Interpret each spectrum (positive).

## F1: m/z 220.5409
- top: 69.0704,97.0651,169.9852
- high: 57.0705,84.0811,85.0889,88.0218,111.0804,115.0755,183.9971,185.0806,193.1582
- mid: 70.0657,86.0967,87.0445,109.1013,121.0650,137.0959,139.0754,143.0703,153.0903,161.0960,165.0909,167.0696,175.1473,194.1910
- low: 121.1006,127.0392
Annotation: Unknown. RT = 5.9 min

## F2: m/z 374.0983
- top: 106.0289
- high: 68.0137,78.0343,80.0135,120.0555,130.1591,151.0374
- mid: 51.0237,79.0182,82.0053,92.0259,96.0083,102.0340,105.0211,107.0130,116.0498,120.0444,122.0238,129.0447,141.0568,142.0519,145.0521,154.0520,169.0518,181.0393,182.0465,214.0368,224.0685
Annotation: Formula candidates: C18H20N3O2S2+ (100% of fragment height). The first would be C18H19N3O2S2 as [M+H]+. If C18H20N3O2S2+: main product ions: 129.0447 C8H5N2+, 122.0238 C6H4NO2+, 120.0555 C6H6N3+, 120.0444 C7H6NO+, 116.0498 C8H6N+, 106.0289 C6H4NO+, 102.0340 C7H4N+, 96.0083 C4H2NO2+, 80.0135 C4H2NO+, 79.0182 C5H3O+, 78.0343 C5H4N+, 68.0137 C3H2NO+, 51.0237 C4H3+. RT = 7.7 min

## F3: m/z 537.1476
- top: 120.0556 [C6H6N3+]
- high: 82.0053 [C4H2O2+•],136.0504 [C6H6N3O+]
- mid: 51.0237 [C4H3+],78.0342 [C5H4N+],106.0288 [C6H4NO+]
- low: 91.0417,121.0590,122.0233
Annotation: Tentative composition C24H17N12O4+. RT = 8.3 min.
Candidates for C12H8N6O2 [2M+H]+, with the chance of each: O=[N+]([O-])c1ccccc1N=Nn1nnc2ccccc21 (in silico) 13%; 5-(benzotriazol-1-yloxy)-2H-benzotriazol-4-ol, Oc1c(On2nnc3ccccc32)ccc2n[nH]nc12 12%; something else 75%

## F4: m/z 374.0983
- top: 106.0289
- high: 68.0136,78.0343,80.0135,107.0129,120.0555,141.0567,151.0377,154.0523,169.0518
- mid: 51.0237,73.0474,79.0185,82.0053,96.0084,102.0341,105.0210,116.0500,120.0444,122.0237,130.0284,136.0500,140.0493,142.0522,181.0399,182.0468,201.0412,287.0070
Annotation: Low-mass fragments fit 120.0555 C6H6N3+, 116.0500 C8H6N+, 102.0341 C7H4N+, 96.0084 C4H2NO2+, 80.0135 C4H2NO+, 79.0185 C5H3O+, 78.0343 C5H4N+, 68.0136 C3H2NO+. RT = 8.4 min

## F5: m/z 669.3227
- top: 334.1576
- high: 170.0961 [C12H12N+],187.1226 [C12H15N2+],253.1694,338.1770 [C18H28NO3S+]
- mid: 143.0728,172.0989,174.0911 [C11H12NO+],215.0633,233.0737 [C12H13N2OS+],234.0585 [C12H12NO2S+],270.1958 [C17H24N3+],290.1079,299.1208,317.1309,335.1606,336.1730,339.1831,370.1667,503.2466,504.2534,505.2629,567.2088 [C29H35N4O4S2+],669.3234 [C34H49N6O4S2+ precursor]
- low: 209.1198,238.1456,261.0690,401.1320
Annotation: Tentative composition C34H49N6O4S2+. RT = 8.7 min

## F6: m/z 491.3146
- top: 86.0968 [C5H12N+],103.1232 [C5H15N2+]
- high: 84.0812 [C5H10N+],156.1493 [C8H18N3+],319.1469 [C17H23N2O2S+],446.2575 [C23H36N5O2S+],491.3156 [C25H43N6O2S+ precursor]
- mid: 58.0658 [C3H8N+],72.0812 [C4H10N+],170.0959 [C12H12N+],234.0578 [C12H12NO2S+],336.1730 [C17H26N3O2S+],346.1573 [C18H24N3O2S+],375.1846 [C19H27N4O2S+],389.2000 [C20H29N4O2S+]
- low: 85.0764,174.0908,447.2593
Annotation: Likely formula C25H42N6O2S ([M+H]+, ion C25H43N6O2S+). RT = 8.8 min.
Candidates for C25H42N6O2S [M+H]+, with the chance of each: CCNC(=NCCCCCNS(=O)(=O)c1cccc2c(N(C)C)cccc12)NCCCN(C)C (in silico) 21%; something else 79%

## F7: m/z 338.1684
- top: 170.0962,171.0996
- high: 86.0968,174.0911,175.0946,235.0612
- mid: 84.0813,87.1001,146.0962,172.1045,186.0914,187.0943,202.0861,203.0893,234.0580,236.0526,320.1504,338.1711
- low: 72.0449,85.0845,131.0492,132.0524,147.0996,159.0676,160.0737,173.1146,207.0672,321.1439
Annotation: Low-mass fragments fit 170.0962 C12H12N+, 86.0968 C5H12N+, 84.0813 C5H10N+. Formula candidates: C16H24N3O5+ (76% of fragment height). RT = 8.8 min

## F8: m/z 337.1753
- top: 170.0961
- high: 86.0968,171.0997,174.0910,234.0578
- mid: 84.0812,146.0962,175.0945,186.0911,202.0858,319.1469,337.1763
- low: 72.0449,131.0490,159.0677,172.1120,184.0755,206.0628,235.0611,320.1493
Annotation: Likely Dansylcadaverine, CN(C)c1cccc2c(S(=O)(=O)NCCCCCN)cccc12 (C17H25N3O2S, [M+H]+). What was isolated is the M+1 isotope of that ion. RT = 9.8 min

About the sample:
Run type: blank
Method: carboxylic derivatization
Dataset: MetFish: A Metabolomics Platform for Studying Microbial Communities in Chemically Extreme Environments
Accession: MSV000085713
